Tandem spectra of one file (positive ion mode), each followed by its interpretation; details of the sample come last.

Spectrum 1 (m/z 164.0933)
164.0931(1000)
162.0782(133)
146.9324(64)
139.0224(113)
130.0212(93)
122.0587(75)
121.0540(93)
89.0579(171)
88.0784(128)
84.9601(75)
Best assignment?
Ion formula probably C7H10N5+. Eluted at 0.6 min.

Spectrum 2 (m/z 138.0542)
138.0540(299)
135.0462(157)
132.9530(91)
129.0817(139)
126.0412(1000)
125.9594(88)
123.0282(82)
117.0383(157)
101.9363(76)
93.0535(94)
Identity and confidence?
The ion is C7H8NO2+. A better scan would help confirm this. Some main peaks are unassigned, so the spectrum may be mixed. Eluted at 0.9 min.

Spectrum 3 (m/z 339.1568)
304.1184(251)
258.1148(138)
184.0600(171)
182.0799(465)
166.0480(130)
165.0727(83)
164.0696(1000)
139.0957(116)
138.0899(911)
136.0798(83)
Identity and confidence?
Precursor loses H2O + NH3 to 304.1184. Eluted at 2.4 min.

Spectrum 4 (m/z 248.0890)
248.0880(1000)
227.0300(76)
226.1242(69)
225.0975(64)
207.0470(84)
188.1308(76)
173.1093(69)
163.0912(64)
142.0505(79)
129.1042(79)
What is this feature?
The ion is C11H15NNaO4+. Another ion of the same compound would help confirm this. Eluted at 2.5 min.

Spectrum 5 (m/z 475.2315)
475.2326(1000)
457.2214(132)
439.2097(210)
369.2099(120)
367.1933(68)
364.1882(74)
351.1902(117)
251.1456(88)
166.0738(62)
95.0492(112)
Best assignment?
Precursor loses 2 H2O to 439.2097. Small ions: 95.0492 C6H7O+. Eluted at 3.5 min.

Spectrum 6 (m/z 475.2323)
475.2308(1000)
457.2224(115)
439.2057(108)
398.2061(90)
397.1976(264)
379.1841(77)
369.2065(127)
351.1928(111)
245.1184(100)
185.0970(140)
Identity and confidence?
The ion is C26H35O8+. Eluted at 3.9 min.

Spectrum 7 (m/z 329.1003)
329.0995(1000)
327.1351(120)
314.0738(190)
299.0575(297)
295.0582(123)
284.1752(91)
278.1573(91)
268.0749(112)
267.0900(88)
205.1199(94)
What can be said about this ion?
The ion is C18H17O6+. A better scan would help confirm this. Eluted at 4.0 min.

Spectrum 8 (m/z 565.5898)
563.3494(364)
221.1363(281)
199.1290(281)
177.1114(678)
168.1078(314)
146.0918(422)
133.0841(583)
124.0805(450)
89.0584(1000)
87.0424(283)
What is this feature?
Small ions: 146.0918 C5H12N3O2+. Eluted at 4.1 min.

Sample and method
Organism or sample type: Homo sapiens
Mass spectrometer: maXis impact HD
Study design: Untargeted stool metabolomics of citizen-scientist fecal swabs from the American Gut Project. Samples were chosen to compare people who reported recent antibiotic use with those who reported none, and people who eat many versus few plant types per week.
Material: stool (fecal swab)
Method: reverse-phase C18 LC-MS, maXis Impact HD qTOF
Extract: 90% ethanol-water
Study: American Gut Phase 1 - Metabolomics
Repository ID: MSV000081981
